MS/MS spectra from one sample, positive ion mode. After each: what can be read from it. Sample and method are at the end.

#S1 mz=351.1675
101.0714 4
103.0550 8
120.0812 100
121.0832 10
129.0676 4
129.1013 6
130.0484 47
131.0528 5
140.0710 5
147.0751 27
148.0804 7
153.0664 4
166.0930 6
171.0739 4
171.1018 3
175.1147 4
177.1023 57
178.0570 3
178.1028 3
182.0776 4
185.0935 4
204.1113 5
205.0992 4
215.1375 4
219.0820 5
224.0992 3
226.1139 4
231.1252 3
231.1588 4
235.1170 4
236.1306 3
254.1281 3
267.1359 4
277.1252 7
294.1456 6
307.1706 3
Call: Tentatively Gly-Phe-Gln, NCC(=O)NC(Cc1ccccc1)C(=O)NC(CCC(N)=O)C(=O)O or a related isomer (C16H22N4O5, [M+H]+). Estimated probability 0.67. It comes off at 160 s.
Assigned peaks: 103.0550 = C8H7+ | 120.0812 = C8H10N+ | 129.1013 = C6H13N2O+ | 140.0710 = C7H10NO2+ | 177.1023 = C10H13N2O+ | 294.1456 = C14H20N3O4+
Ranked candidates for C16H22N4O5 [M+H]+: Gly-Phe-Gln, NCC(=O)NC(Cc1ccccc1)C(=O)NC(CCC(N)=O)C(=O)O (0.67) | none of these (0.33)

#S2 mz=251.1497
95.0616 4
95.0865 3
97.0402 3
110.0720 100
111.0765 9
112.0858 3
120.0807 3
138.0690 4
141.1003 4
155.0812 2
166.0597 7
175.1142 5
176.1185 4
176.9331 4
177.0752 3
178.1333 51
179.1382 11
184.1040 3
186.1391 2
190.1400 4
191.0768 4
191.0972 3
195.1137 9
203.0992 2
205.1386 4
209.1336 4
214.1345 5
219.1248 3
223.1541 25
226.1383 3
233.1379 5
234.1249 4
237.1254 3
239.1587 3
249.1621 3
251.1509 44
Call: Composition C12H19N4O2+; not identified further. A better scan would help confirm this. Estimated probability 0.94. It comes off at 144 s.
Assigned peaks: 110.0720 = C5H8N3+ | 178.1333 = C10H16N3+ | 223.1541 = C11H19N4O+ | 251.1509 = C12H19N4O2+ (precursor)
Ranked candidates for C12H20N4O3 [M+H-H2O]+: Histidinyl-Isoleucine, CCC(C)C(NC(=O)C(N)Cc1c[nH]cn1)C(=O)O (0.30) | Histidinyl-Leucine, CC(C)CC(NC(=O)C(N)Cc1c[nH]cn1)C(=O)O (0.08) | none of these (0.62)

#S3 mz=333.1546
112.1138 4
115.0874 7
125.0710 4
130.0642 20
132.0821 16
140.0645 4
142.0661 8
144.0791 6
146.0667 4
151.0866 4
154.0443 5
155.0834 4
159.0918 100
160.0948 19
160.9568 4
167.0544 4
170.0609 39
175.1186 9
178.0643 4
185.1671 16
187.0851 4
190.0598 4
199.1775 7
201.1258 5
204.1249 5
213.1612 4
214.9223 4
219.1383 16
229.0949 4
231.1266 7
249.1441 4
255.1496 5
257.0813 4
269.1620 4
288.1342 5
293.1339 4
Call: Tentative composition C16H21N4O4+. A better scan would help confirm this. Estimated probability 0.65. It comes off at 186 s.
Assigned peaks: 115.0874 = C5H11N2O+ | 130.0642 = C9H8N+ | 151.0866 = C8H11N2O+ | 159.0918 = C10H11N2+ | 170.0609 = C11H8NO+ | 175.1186 = C6H15N4O2+ | 178.0643 = C13H8N+ | 219.1383 = C14H19O2+ | 288.1342 = C15H18N3O3+
Ranked candidates for C16H20N4O4 [M+H]+: tryptophylglutamine, NC(=O)CCC(NC(=O)C(N)Cc1c[nH]c2ccccc12)C(=O)O (0.17) | none of these (0.83)

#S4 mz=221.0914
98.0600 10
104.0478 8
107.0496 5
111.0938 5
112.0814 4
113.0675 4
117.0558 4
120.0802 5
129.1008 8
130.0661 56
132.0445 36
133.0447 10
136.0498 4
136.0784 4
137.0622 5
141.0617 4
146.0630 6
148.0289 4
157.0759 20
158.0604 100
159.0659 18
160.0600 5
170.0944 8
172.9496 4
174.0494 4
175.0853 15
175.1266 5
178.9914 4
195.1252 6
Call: C11H13N2O3+; most likely C11H12N2O3 as [M+H]+. No structure assigned. A better scan would help confirm this. Estimated probability 0.92. It comes off at 182 s.
Assigned peaks: 98.0600 = C5H8NO+ | 107.0496 = C7H7O+ | 120.0802 = C8H10N+ | 132.0445 = C8H6NO+ | 157.0759 = C10H9N2+ | 158.0604 = C10H8NO+
Ranked candidates for C11H12N2O3 [M+H]+: Oxindolylalanine, NC(CC1C(=O)Nc2ccccc21)C(=O)O (0.35) | 2-amino-3-(3-hydroxyindol-3-yl)propanoic acid, NC(CC1(O)C=Nc2ccccc21)C(=O)O (0.05) | 2-(3-amino-2-oxo-3,4-dihydro-1H-quinolin-4-yl)acetic acid, NC1C(=O)Nc2ccccc2C1CC(=O)O (0.04) | none of these (0.56)

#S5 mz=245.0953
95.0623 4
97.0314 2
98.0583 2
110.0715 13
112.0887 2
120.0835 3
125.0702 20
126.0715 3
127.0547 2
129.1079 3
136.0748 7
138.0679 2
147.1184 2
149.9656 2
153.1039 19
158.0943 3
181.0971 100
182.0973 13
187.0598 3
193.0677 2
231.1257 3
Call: Ranked ion formulas (unconfirmed): C10H17N2O3S+ (score 0.20, explains 43%). It comes off at 182 s.

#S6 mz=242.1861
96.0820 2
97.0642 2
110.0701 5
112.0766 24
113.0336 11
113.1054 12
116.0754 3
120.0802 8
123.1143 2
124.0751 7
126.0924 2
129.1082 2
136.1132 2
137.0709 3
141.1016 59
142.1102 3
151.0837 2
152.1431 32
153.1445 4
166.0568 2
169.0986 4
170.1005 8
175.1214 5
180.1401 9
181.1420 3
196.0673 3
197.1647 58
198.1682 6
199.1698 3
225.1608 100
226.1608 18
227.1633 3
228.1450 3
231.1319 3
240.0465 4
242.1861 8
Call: C12H24N3O2+; most likely C12H23N3O2 as [M+H]+. No structure assigned. Estimated probability 0.84. It comes off at 137 s.
Assigned peaks: 112.0766 = C6H10NO+ | 113.0336 = C4H5N2O2+ | 120.0802 = C8H10N+ | 124.0751 = C7H10NO+ | 141.1016 = C7H13N2O+ | 152.1431 = C10H18N+ | 197.1647 = C11H21N2O+ | 225.1608 = C12H21N2O2+ | 242.1861 = C12H24N3O2+ (precursor)
Ranked candidates for C12H23N3O2 [M+H]+: 3-(4-aminobutyl)-6-(2-methylpropyl)piperazine-2,5-dione, CC(C)CC1NC(=O)C(CCCCN)NC1=O (0.25) | 3-(4-aminobutyl)-6-[(2S)-butan-2-yl]piperazine-2,5-dione, CCC(C)C1NC(=O)C(CCCCN)NC1=O (in silico) (0.06) | none of these (0.69)

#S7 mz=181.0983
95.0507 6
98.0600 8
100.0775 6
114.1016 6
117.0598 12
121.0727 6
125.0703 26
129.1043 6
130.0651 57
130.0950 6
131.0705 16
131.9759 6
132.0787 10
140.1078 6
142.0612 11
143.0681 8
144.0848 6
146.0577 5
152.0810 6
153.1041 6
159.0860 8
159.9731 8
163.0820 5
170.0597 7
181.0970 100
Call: Mass differences fit CO to 153.1041. Low-mass fragments fit 98.0600 C5H8NO+. It comes off at 173 s.

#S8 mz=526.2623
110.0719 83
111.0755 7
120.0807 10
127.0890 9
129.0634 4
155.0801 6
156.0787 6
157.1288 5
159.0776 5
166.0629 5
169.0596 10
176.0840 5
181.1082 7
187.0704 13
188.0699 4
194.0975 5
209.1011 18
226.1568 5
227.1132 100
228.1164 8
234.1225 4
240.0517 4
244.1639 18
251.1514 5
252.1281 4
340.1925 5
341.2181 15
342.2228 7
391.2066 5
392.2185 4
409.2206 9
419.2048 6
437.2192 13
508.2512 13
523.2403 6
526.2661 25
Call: Tentatively CC(C)CC(NC(=O)CNC(=O)C(N)CCC(=O)O)C(=O)NC(Cc1cnc[nH]1)C(=O)NC(C)C(=O)O or a related isomer (C22H35N7O8, [M+H]+). Estimated probability 0.52. It comes off at 156 s.
Assigned peaks: 110.0719 = C5H8N3+ | 120.0807 = C8H10N+ | 181.1082 = C8H13N4O+ | 187.0704 = C7H11N2O4+ | 188.0699 = C11H10NO2+ | 209.1011 = C8H17O6+ | 240.0517 = C11H6N5O2+ | 340.1925 = C10H26N7O6+ | 391.2066 = C17H31N2O8+ | 419.2048 = C19H27N6O5+ | 508.2512 = C22H34N7O7+ | 526.2661 = C22H36N7O8+ (precursor)
Ranked candidates for C22H35N7O8 [M+H]+: CC(C)CC(NC(=O)CNC(=O)C(N)CCC(=O)O)C(=O)NC(Cc1cnc[nH]1)C(=O)NC(C)C(=O)O (0.24) | CCC(C)C(NC(=O)CNC(=O)C(N)CCC(=O)O)C(=O)NC(Cc1cnc[nH]1)C(=O)NC(C)C(=O)O (in silico) (0.03) | none of these (0.73)

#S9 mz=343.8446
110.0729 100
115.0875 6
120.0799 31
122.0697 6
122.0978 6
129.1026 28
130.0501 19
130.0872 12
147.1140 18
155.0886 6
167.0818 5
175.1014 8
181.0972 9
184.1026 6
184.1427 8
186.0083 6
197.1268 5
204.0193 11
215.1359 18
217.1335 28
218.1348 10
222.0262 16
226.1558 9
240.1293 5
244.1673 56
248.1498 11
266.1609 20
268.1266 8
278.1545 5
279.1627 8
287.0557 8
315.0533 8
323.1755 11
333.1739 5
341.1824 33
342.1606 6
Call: Low-mass fragments fit 130.0501 C5H8NO3+, 129.1026 C6H13N2O+, 120.0799 C8H10N+. Possible markers: 120.0799 (phenylalanine immonium). It comes off at 156 s.

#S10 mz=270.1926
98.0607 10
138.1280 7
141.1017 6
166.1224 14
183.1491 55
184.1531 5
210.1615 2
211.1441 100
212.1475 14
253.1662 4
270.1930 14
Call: Tentatively cyclo(L-Leu-Arg), CC(C)CC1NC(=O)C(CCCNC(=N)N)NC1=O or a related isomer (C12H23N5O2, [M+H]+). Estimated probability 0.51. It comes off at 179 s.
Assigned peaks: 98.0607 = C5H8NO+ | 138.1280 = C9H16N+ | 141.1017 = C7H13N2O+ | 166.1224 = C10H16NO+ | 183.1491 = C10H19N2O+ | 211.1441 = C11H19N2O2+ | 270.1930 = C12H24N5O2+ (precursor)
Ranked candidates for C12H23N5O2 [M+H]+: cyclo(L-Leu-Arg), CC(C)CC1NC(=O)C(CCCNC(=N)N)NC1=O (0.36) | CCC(C)C1NC(=O)C(CCCNC(=N)N)NC1=O (in silico) (0.08) | none of these (0.56)

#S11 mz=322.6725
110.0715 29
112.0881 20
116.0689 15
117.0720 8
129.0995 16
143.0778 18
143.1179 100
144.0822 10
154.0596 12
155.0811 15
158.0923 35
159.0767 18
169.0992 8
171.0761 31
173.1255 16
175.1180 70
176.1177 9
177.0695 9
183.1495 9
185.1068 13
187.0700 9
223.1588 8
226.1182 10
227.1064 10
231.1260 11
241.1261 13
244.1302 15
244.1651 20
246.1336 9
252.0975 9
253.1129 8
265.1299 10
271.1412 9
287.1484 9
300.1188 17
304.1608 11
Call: Unknown. It comes off at 143 s.

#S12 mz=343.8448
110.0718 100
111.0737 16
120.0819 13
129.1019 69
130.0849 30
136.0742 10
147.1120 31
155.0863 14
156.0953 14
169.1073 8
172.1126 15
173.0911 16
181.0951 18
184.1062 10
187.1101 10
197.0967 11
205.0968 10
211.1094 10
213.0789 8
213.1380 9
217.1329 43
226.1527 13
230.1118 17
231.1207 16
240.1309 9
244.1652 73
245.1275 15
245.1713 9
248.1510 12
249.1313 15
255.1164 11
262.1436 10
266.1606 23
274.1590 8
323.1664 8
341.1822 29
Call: Unknown. It comes off at 188 s.

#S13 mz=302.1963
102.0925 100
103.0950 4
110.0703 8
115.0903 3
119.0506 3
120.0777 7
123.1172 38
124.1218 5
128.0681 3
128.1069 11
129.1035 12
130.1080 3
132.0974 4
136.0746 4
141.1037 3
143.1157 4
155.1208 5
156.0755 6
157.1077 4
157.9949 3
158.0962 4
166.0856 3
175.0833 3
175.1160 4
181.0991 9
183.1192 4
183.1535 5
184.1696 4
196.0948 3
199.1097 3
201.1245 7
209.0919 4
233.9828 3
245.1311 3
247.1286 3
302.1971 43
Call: Tentative composition C15H28NO5+. A better scan would help confirm this. It comes off at 167 s.

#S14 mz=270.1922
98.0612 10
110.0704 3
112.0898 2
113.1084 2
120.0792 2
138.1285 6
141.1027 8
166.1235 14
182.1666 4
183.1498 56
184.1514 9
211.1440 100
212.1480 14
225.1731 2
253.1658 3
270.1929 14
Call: Tentatively cyclo(L-Leu-Arg), CC(C)CC1NC(=O)C(CCCNC(=N)N)NC1=O or a related isomer (C12H23N5O2, [M+H]+). Likely class: Carboxylic acids and derivatives. Estimated probability 0.51. It comes off at 178 s.
Assigned peaks: 138.1285 = C9H16N+ | 141.1027 = C7H13N2O+ | 166.1235 = C10H16NO+ | 183.1498 = C10H19N2O+ | 211.1440 = C11H19N2O2+ | 270.1929 = C12H24N5O2+ (precursor)
Ranked candidates for C12H23N5O2 [M+H]+: cyclo(L-Leu-Arg), CC(C)CC1NC(=O)C(CCCNC(=N)N)NC1=O (0.36) | CCC(C)C1NC(=O)C(CCCNC(=N)N)NC1=O (in silico) (0.08) | none of these (0.56)

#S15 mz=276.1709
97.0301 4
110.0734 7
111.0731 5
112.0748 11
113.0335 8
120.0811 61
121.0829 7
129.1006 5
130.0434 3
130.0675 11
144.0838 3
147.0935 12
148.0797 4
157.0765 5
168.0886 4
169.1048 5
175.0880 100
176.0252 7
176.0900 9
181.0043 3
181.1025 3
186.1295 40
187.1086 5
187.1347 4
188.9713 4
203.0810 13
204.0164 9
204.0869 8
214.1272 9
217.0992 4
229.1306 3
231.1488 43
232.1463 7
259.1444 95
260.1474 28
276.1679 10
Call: Mass differences fit NH3 to 259.1444, CH3NO to 231.1488. Low-mass fragments fit 120.0811 C8H10N+. Possible markers: 120.0811 (phenylalanine immonium). It comes off at 157 s.

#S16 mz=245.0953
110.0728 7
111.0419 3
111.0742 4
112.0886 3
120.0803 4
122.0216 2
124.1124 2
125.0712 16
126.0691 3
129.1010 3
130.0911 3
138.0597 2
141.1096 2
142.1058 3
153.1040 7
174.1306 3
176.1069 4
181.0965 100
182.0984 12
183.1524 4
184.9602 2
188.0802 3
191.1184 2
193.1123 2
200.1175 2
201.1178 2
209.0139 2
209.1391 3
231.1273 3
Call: Low-mass fragments fit 125.0712 C6H9N2O+. Ranked ion formulas (unconfirmed): C10H17N2O3S+ (score 0.09, explains 42%). It comes off at 183 s.

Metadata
Species: Cutibacterium acnes
Mass spectrometer: maXis
Preparation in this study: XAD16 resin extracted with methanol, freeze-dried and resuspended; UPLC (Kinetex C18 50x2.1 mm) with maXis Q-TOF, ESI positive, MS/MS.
Medium: BHI with XAD16
Setting: anaerobic
Extract: methanol-water (4:1)
Method: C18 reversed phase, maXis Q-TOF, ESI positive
Material: culture XAD16 extract
Treatment: monoculture
Strain: KPA171202
Study: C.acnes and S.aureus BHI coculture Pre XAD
